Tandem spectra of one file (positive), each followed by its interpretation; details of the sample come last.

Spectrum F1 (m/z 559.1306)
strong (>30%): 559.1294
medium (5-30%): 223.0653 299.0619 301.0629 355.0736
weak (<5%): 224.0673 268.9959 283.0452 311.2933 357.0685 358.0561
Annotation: Likely siloxane background ion. A better scan would help confirm this. Eluted at 8.5 min.

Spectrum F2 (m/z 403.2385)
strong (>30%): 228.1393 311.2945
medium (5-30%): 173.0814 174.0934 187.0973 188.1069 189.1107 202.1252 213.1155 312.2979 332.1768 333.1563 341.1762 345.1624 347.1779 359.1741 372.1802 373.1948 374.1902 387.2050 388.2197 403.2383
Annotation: Neutral losses: C4H8 to 347.1779. Eluted at 7.6 min.

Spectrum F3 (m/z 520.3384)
strong (>30%): 184.0728 [C5H15NO4P+]
medium (5-30%): 185.0773 453.2711 471.2788 517.3521 518.3496
weak (<5%): 431.2504
Annotation: Likely the lipid LPC 18:2 (C26H50NO7P, [M+H]+). A better scan would help confirm this. Eluted at 6.2 min.

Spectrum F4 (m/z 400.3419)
strong (>30%): 85.0295 [C4H5O2+] 400.3409 [precursor]
medium (5-30%): 95.0877 109.1010 [C8H13+] 123.1160 151.1503 175.1501 185.1311 189.1626 239.2386 [C16H31O+] 257.2467 [C16H33O2+] 309.2804 [C20H37O2+ loss of C3H9NO2] 329.1960 341.2623
Annotation: Composition C23H46NO4+; not identified further. Likely class: Fatty Acyls. A better scan would help confirm this. Eluted at 6.6 min.

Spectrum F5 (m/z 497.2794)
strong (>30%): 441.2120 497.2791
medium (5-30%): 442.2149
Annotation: Ion formula probably C28H43NaO4P+. Another ion of the same compound would help confirm this. Eluted at 8.3 min.

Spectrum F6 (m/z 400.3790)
strong (>30%): 311.2942 [C20H39O2+ loss of C4H11NO]
medium (5-30%): 115.9625 201.1691 312.2953 367.3345
Annotation: Composition C24H50NO3+; not identified further. A better scan would help confirm this. Eluted at 7.7 min.

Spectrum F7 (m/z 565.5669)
strong (>30%): 282.2799 [C18H36NO+] 310.3104 [C20H40NO+]
medium (5-30%): 281.2958 [C18H37N2+] 283.2838 299.3039 300.3117 309.3284 [C20H41N2+] 311.3156 327.3360 [C20H43N2O+] 328.3406 565.5670 [precursor]
Annotation: Likely N-[2-(hexadecanoylamino)ethyl]octadecanamide, CCCCCCCCCCCCCCCCCC(=O)NCCNC(=O)CCCCCCCCCCCCCCC or a close isomer (C36H72N2O2, [M+H]+). Likely class: Fatty Acyls. Eluted at 9.7 min.
Structure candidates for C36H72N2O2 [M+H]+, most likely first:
  N-[2-(hexadecanoylamino)ethyl]octadecanamide, CCCCCCCCCCCCCCCCCC(=O)NCCNC(=O)CCCCCCCCCCCCCCC, p=0.73
  other, p=0.27

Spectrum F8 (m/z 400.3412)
strong (>30%): 85.0287 [C4H5O2+] 400.3427 [precursor]
medium (5-30%): 109.1045 121.0996 131.0844 135.1166 [C10H15+] 144.1037 159.1190 163.1522 239.2384 [C16H31O+] 309.2760 311.1895 311.2954 [C20H39O2+ loss of C3H7NO2] 341.2723 398.3106
weak (<5%): 173.1308 303.2356 379.3168
Annotation: Composition C23H46NO4+; not identified further. A better scan would help confirm this. Eluted at 6.5 min.

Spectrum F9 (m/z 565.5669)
strong (>30%): 282.2802 [C18H36NO+] 310.3119 [C20H40NO+] 311.3116
medium (5-30%): 281.2926 283.2847 284.3025 299.3060 [C18H39N2O+] 309.3289 [C20H41N2+] 327.3372 [C20H43N2O+] 328.3398 565.5611
weak (<5%): 184.8888 300.3116 312.3239
Annotation: Likely N-[2-(hexadecanoylamino)ethyl]octadecanamide, CCCCCCCCCCCCCCCCCC(=O)NCCNC(=O)CCCCCCCCCCCCCCC or a close isomer (C36H72N2O2, [M+H]+). Likely class: Fatty Acyls. Eluted at 9.7 min.
Structure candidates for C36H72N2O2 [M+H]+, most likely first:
  N-[2-(hexadecanoylamino)ethyl]octadecanamide, CCCCCCCCCCCCCCCCCC(=O)NCCNC(=O)CCCCCCCCCCCCCCC, p=0.73
  other, p=0.27

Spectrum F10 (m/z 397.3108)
strong (>30%): 119.0850 [C9H11+] 159.1159 213.1632 [C16H21+] 397.3092 [precursor]
medium (5-30%): 97.1035 107.0852 [C8H11+] 109.1022 [C8H13+] 121.1008 [C9H13+] 131.0849 [C10H11+] 133.1003 135.1176 [C10H15+] 145.1014 [C11H13+] 147.1167 [C11H15+] 157.1004 161.1335 [C12H17+] 173.1337 [C13H17+] 187.1508 199.1474 [C15H19+] 201.1636 [C15H21+] 227.1790 [C17H23+] 255.2079 289.2175 [C19H29O2+]
Annotation: Composition C27H41O2+; not identified further. Likely class: Steroids and steroid derivatives. Eluted at 6.1 min.

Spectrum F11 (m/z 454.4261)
strong (>30%): 138.1282 [C9H16N+] 166.1227 [C10H16NO+] 184.1339 [C10H18NO2+] 270.3163 [C18H40N+]
medium (5-30%): 121.1009 [C9H13+] 139.1311 167.1262 268.3011 [C18H38N+] 271.3192 408.4194 [C27H54NO+ loss of CH2O2] 409.4229 436.4166 [C28H54NO2+ loss of H2O] 437.4169
weak (<5%): 71.0858 [C5H11+] 93.0715 185.1364 269.3032 272.3271
Annotation: Tentatively 10-(octadecylamino)-10-oxodecanoic acid, CCCCCCCCCCCCCCCCCCNC(=O)CCCCCCCCC(=O)O or a related isomer (C28H55NO3, [M+H]+). Eluted at 9.2 min.
Structure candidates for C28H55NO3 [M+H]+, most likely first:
  10-(octadecylamino)-10-oxodecanoic acid, CCCCCCCCCCCCCCCCCCNC(=O)CCCCCCCCC(=O)O, p=0.69
  other, p=0.31

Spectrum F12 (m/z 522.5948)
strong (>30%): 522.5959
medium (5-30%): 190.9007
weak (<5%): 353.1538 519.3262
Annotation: Ion formula probably C36H76N+. A better scan would help confirm this. Eluted at 9.6 min.

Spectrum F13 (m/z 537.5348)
strong (>30%): 282.2800 [C18H36NO+]
medium (5-30%): 253.0432 281.2931 283.2818 299.3046 [C18H39N2O+] 309.1044 318.7845 336.8046 355.0718 371.1585 426.7973
weak (<5%): 223.0638 256.2629 [C16H34NO+] 365.1656 381.7935
Annotation: Tentatively N-[2-(hexadecanoylamino)ethyl]hexadecanamide, CCCCCCCCCCCCCCCC(=O)NCCNC(=O)CCCCCCCCCCCCCCC or a related isomer (C34H68N2O2, [M+H]+). Likely class: Fatty Acyls. Eluted at 10.0 min.
Structure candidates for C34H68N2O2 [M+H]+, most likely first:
  N-[2-(hexadecanoylamino)ethyl]hexadecanamide, CCCCCCCCCCCCCCCC(=O)NCCNC(=O)CCCCCCCCCCCCCCC, p=0.69
  other, p=0.31

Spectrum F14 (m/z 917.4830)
strong (>30%): 917.4852 [precursor]
weak (<5%): 109.0272 [C4H6NaO2+] 127.0387 [C6H7O3+] 169.0491 [C8H9O4+] 187.0617 229.0709 [C10H13O6+] 289.0883 443.1232 458.2193 467.2308 [C24H35O9+]
Annotation: Ion formula probably C47H74NaO16+. A better scan would help confirm this. Eluted at 6.2 min.

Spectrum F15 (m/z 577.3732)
strong (>30%): 383.3318 [C27H43O+] 401.3381
medium (5-30%): 97.0628 109.1022 [C8H13+] 123.0822 135.1168 [C10H15+] 147.1169 [C11H15+] 149.0970 [C10H13O+] 149.1301 161.1351 175.1111 [C12H15O+] 177.1266 229.1581 [C16H21O+] 239.1796 [C18H23+] 245.1895 [C17H25O+] 247.2455 257.1864 271.2059 [C19H27O+] 365.3222 [C27H41+] 366.3263 384.3344 402.3424
Annotation: Ion formula probably C33H53O8+. This spectrum alone may not be enough to confirm it. Eluted at 7.1 min.

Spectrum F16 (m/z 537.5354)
strong (>30%): 282.2790 [C18H36NO+]
medium (5-30%): 281.2955 [C18H37N2+] 283.2826 299.3058 [C18H39N2O+] 318.7994 355.0681 371.1695
weak (<5%): 365.1635 381.8044
Annotation: Tentatively N-[2-(hexadecanoylamino)ethyl]hexadecanamide, CCCCCCCCCCCCCCCC(=O)NCCNC(=O)CCCCCCCCCCCCCCC or a related isomer (C34H68N2O2, [M+H]+). A better scan would help confirm this. Eluted at 10.0 min.
Structure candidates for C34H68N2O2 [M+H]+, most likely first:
  N-[2-(hexadecanoylamino)ethyl]hexadecanamide, CCCCCCCCCCCCCCCC(=O)NCCNC(=O)CCCCCCCCCCCCCCC, p=0.68
  other, p=0.32

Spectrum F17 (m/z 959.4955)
strong (>30%): 959.4959 [precursor]
weak (<5%): 109.0287 [C6H5O2+] 169.0486 170.0555 271.0796 [C10H16NaO7+] 331.1050 [C14H19O9+] 332.1062 [C21H16O4+•] 485.1145 488.2375 503.1440 956.4837
Annotation: Ion formula probably C49H76NaO17+. A better scan would help confirm this. Eluted at 6.7 min.

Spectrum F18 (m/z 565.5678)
strong (>30%): 282.2801 [C18H36NO+] 310.3115 [C20H40NO+]
medium (5-30%): 281.2968 [C18H37N2+] 283.2833 299.3061 [C18H39N2O+] 300.3089 309.3268 [C20H41N2+] 311.3143 327.3373 [C20H43N2O+] 565.5676 [precursor]
weak (<5%): 328.3386
Annotation: Likely N-[2-(hexadecanoylamino)ethyl]octadecanamide, CCCCCCCCCCCCCCCCCC(=O)NCCNC(=O)CCCCCCCCCCCCCCC or a close isomer (C36H72N2O2, [M+H]+). Likely class: Fatty Acyls. Eluted at 9.8 min.
Structure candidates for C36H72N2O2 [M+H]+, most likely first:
  N-[2-(hexadecanoylamino)ethyl]octadecanamide, CCCCCCCCCCCCCCCCCC(=O)NCCNC(=O)CCCCCCCCCCCCCCC, p=0.73
  other, p=0.27

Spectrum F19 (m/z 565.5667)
strong (>30%): 282.2800 [C18H36NO+] 310.3111 [C20H40NO+]
medium (5-30%): 281.2961 [C18H37N2+] 283.2829 299.3056 [C18H39N2O+] 309.3277 [C20H41N2+] 311.3149 327.3365 [C20H43N2O+] 328.3412 565.5652 [precursor]
weak (<5%): 300.3098
Annotation: Likely N-[2-(hexadecanoylamino)ethyl]octadecanamide, CCCCCCCCCCCCCCCCCC(=O)NCCNC(=O)CCCCCCCCCCCCCCC or a close isomer (C36H72N2O2, [M+H]+). Likely class: Fatty Acyls. Eluted at 9.8 min.
Structure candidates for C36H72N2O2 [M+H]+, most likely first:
  N-[2-(hexadecanoylamino)ethyl]octadecanamide, CCCCCCCCCCCCCCCCCC(=O)NCCNC(=O)CCCCCCCCCCCCCCC, p=0.73
  other, p=0.27

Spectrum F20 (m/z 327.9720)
strong (>30%): 142.0050 [C6H5ClNO+] 291.9962 [C9H5ClF6NO+ loss of HCl] 327.9728 [precursor]
medium (5-30%): 116.9905 [C5H3ClF+] 144.0033 [C3H5ClF2NO+] 264.9858 [C8H4ClF6O+ loss of CH2ClN] 266.9807 293.0006 293.9972 294.9993
weak (<5%): 113.0021 113.9855 114.0110 114.9943 [C5H4ClO+] 128.9926 [C3H4ClF2O+] 140.9991 160.9844 162.9764 [C6H2ClF2O+] 176.9724 [C7HClF3+] 177.9795 [C7H2ClF3+•] 178.9713 265.9873
Annotation: Likely formula C9H5Cl2F6NO ([M+H]+, ion C9H6Cl2F6NO+). Eluted at 6.4 min.
Structure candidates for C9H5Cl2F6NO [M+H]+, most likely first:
  2,5-dichloro-4-(1,1,2,3,3,3-hexafluoropropoxy)aniline, Nc1cc(Cl)c(OC(F)(F)C(F)C(F)(F)F)cc1Cl, p=0.48
  Nc1c(Cl)cc(OC(F)(F)C(F)C(F)(F)F)cc1Cl (in silico), p=0.03
  other, p=0.49

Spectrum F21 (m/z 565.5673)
strong (>30%): 282.2799 [C18H36NO+] 310.3114 [C20H40NO+]
medium (5-30%): 281.2950 [C18H37N2+] 283.2834 299.3062 [C18H39N2O+] 309.3274 [C20H41N2+] 311.3150 327.3374 [C20H43N2O+] 565.5654 [precursor]
weak (<5%): 300.3092 328.3401
Annotation: Likely N-[2-(hexadecanoylamino)ethyl]octadecanamide, CCCCCCCCCCCCCCCCCC(=O)NCCNC(=O)CCCCCCCCCCCCCCC or a close isomer (C36H72N2O2, [M+H]+). Likely class: Fatty Acyls. Eluted at 9.9 min.
Structure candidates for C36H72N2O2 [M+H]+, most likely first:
  N-[2-(hexadecanoylamino)ethyl]octadecanamide, CCCCCCCCCCCCCCCCCC(=O)NCCNC(=O)CCCCCCCCCCCCCCC, p=0.73
  other, p=0.27

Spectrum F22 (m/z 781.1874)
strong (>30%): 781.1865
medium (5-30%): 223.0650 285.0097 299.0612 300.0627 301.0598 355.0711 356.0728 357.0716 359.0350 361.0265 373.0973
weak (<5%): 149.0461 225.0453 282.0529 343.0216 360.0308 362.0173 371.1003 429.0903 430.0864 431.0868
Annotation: Likely siloxane background ion. A better scan would help confirm this. Eluted at 10.0 min.

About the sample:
Organism: Acinonyx jubatus
MS platform: maXis
Material: feces
Treatment: beef-only diet
Method: C18 UHPLC, maXis Q-TOF, positive mode
Extract: 50% methanol
Dataset: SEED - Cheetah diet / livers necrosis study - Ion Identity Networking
